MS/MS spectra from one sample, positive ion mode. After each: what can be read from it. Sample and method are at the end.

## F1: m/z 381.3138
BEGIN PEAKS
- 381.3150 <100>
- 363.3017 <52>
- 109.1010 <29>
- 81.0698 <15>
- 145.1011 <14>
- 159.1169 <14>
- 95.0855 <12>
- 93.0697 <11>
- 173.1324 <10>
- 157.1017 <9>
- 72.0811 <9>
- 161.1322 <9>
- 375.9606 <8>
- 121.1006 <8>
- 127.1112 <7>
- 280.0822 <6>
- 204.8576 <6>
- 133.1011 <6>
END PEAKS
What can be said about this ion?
The ion is C27H41O+. A better scan would help confirm this. (p = 0.94). It comes off at 5.1 min.
Chance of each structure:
  26% Secalciferol, C=C1CCC(O)CC1=CC=C1CCCC2(C)C1CCC2C(C)CCC(O)C(C)(C)O as [M+H-2H2O]+
  9% CC(C)=CCCC(C)C1CCC2C3=CCC4CC(=O)C=CC4(C)C3CCC21C as [M+H]+
  4% CC(C)C(=O)C=CC(C)C1CCC2C3=CC=C4CCCCC4(C)C3CCC21C as [M+H]+
  61% not listed
Annotated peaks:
  m/z 81.0698 C6H9+
  m/z 93.0697 C7H9+
  m/z 95.0855 C7H11+
  m/z 109.1010 C8H13+
  m/z 121.1006 C9H13+
  m/z 127.1112 C8H15O+
  m/z 133.1011 C10H13+
  m/z 145.1011 C11H13+
  m/z 157.1017 C12H13+
  m/z 159.1169 C12H15+
  m/z 161.1322 C12H17+
  m/z 173.1324 C13H17+
  m/z 381.3150 C27H41O+ (precursor)

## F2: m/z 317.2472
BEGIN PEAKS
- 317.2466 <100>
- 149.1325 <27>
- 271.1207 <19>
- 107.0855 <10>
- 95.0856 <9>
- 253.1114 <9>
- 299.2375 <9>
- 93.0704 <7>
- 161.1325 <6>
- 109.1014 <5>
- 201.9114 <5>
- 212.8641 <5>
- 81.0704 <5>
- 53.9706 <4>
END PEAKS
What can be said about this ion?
The ion is C21H33O2+. Class: Steroids and steroid derivatives. A better scan would help confirm this. (p = 0.98). It comes off at 5.1 min.
Chance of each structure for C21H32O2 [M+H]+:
  20% CC(=O)C1=CCC2C3CCC4CC(O)CCC4(C)C3CCC12C
  3% CC(=O)C1CC(=O)C2C3CCC4CCCCC4(C)C3CCC12C
  77% not listed
Annotated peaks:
  m/z 81.0704 C6H9+
  m/z 93.0704 C7H9+
  m/z 95.0856 C7H11+
  m/z 107.0855 C8H11+
  m/z 109.1014 C8H13+
  m/z 149.1325 C11H17+ loss of C10H16O2
  m/z 161.1325 C12H17+ loss of C9H16O2
  m/z 299.2375 C21H31O+ loss of H2O
  m/z 317.2466 C21H33O2+ (precursor)

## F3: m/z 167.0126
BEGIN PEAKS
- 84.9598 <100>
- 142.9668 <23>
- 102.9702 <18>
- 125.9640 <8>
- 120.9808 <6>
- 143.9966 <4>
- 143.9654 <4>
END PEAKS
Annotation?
Reads as inorganic or metal-containing ion. (p = 0.80). It comes off at 5.2 min.

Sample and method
Source: Rattus norvegicus
Instrument: Q Exactive
Study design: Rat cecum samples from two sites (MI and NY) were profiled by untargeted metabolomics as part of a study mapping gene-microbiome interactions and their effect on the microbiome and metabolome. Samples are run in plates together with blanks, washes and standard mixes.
Run details: extract: 50% MeOH; material: cecum; setting: site NY; method: C18 reverse phase, positive mode, Q Exactive
Study: CMI - SEED - Cecum Metabolomics
Repository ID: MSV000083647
